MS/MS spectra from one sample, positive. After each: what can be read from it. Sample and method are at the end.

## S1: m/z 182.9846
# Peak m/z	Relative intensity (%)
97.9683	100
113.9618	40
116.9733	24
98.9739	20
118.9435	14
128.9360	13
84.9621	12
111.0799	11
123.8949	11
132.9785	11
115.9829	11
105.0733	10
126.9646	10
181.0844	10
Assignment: Reads as inorganic or metal-containing ion. This scan alone may not settle the call. Elutes at 159 s.

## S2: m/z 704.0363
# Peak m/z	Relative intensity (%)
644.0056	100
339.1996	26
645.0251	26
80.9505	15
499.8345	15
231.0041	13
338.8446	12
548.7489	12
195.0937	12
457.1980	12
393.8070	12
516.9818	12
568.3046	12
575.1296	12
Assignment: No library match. Formula: undetermined. Elutes at 201 s.

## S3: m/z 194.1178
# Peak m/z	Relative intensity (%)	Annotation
135.0437	100	C8H7O2+
138.0671	44
107.0489	28	C7H7O+
108.0548	23
118.9211	21
110.0746	13
111.0570	12
150.0554	11	C8H8NO2+
95.0512	11
127.0498	11
137.0458	10
94.9988	10
97.9921	9
82.0524	9
Assignment: Likely formula C11H15NO2 ([M+H]+, ion C11H16NO2+). Elutes at 384 s.

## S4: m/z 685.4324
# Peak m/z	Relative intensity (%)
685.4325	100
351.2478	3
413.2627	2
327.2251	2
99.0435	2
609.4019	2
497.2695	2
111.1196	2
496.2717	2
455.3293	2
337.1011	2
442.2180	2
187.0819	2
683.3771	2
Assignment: The ion is C42H63NaO4P+. Another ion of the same compound would help confirm this. Elutes at 575 s.

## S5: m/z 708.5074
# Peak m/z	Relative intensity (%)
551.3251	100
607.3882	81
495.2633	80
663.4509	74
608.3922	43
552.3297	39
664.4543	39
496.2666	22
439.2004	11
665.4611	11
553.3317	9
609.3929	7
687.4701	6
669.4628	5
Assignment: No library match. Ranked ion formulas (unconfirmed): C40H70NO9+ 0.10. Precursor loses C2H7N to 663.4509. Elutes at 580 s.

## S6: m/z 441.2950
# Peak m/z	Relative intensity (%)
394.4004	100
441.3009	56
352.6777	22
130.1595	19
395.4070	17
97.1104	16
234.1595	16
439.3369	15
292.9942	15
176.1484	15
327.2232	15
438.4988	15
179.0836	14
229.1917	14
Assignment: Ion formula probably C26H42NaO4+. Another ion of the same compound would help confirm this. Much of the strong signal is not assigned to this ion. Elutes at 586 s.

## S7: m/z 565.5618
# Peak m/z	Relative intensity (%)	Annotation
282.2780	100	C18H36NO+
310.3086	77	C20H40NO+
309.3226	43
281.2954	31	C18H37N2+
327.3332	29
311.3097	26
299.3038	22	C18H39N2O+
328.3351	19
283.2816	18
300.3120	10
264.2702	9	C18H34N+
283.2506	9
565.5680	9	precursor
284.2820	8
Assignment: Tentatively N-[2-(hexadecanoylamino)ethyl]octadecanamide, CCCCCCCCCCCCCCCCCC(=O)NCCNC(=O)CCCCCCCCCCCCCCC or a related isomer (C36H72N2O2, [M+H]+). Elutes at 600 s.
Possible structures for C36H72N2O2 [M+H]+ (probability): N-[2-(hexadecanoylamino)ethyl]octadecanamide, CCCCCCCCCCCCCCCCCC(=O)NCCNC(=O)CCCCCCCCCCCCCCC 0.70; not listed 0.30

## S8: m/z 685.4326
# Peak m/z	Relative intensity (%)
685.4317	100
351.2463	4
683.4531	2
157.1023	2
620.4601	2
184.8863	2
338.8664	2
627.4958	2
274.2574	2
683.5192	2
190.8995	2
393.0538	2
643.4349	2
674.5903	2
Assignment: The ion is C42H63NaO4P+. Another ion of the same compound would help confirm this. Elutes at 612 s.

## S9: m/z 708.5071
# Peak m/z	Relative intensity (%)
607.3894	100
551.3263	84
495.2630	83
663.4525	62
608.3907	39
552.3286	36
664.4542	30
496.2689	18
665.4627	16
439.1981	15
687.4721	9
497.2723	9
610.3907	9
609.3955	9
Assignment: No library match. Ranked ion formulas (unconfirmed): C40H70NO9+ 0.09. Precursor loses C2H7N to 663.4525. Elutes at 612 s.

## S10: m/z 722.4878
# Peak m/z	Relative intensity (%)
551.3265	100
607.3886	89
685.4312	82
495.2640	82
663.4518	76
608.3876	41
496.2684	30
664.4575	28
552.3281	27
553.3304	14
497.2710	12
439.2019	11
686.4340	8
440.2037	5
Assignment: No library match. Ranked ion formulas (unconfirmed): C40H68NO10+ 0.09. Elutes at 619 s.

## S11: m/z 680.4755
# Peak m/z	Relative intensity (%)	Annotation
607.3896	100	C38H56O4P+
551.3250	90	C34H48O4P+
495.2626	87	C30H40O4P+
663.4516	56	C42H64O4P+
608.3886	37	C37H55NO4P+
552.3296	32
496.2658	31
664.4502	25	C41H63NO4P+
120.0945	19
677.5162	17
119.0847	15	C9H11+
365.1658	13
439.2076	13	C26H32O4P+
239.1442	12	C17H19O+
Assignment: Ion formula probably C42H67NO4P+. Class: Organic phosphoric acids and derivatives. Elutes at 632 s.

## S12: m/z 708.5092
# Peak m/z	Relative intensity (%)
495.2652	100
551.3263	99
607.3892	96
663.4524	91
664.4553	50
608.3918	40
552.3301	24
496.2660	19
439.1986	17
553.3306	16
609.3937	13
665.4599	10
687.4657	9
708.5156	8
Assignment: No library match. Ranked ion formulas (unconfirmed): C40H70NO9+ 0.09. Precursor loses C2H7N to 663.4524. Elutes at 642 s.

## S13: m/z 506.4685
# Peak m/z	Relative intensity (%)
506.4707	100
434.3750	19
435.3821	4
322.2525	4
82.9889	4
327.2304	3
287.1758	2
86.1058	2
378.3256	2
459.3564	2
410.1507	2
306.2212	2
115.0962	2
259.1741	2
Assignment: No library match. Formula: undetermined. Small ions: 115.0962 C4H11N4+. Elutes at 647 s.

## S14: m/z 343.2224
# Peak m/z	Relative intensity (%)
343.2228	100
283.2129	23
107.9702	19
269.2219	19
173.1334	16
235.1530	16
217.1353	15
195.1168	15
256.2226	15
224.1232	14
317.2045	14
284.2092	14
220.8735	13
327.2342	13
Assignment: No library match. Formula: undetermined. Precursor loses C2H2O3 to 269.2219. Elutes at 716 s.

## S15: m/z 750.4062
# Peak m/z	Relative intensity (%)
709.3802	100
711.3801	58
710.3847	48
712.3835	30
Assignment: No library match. Ranked ion formulas (unconfirmed): C39H60NO13+ 0.20. Elutes at 745 s.

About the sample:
Mass spectrometer: maXis
Run type: blank
Data set: Cave Bacteria Metabolic Profiling
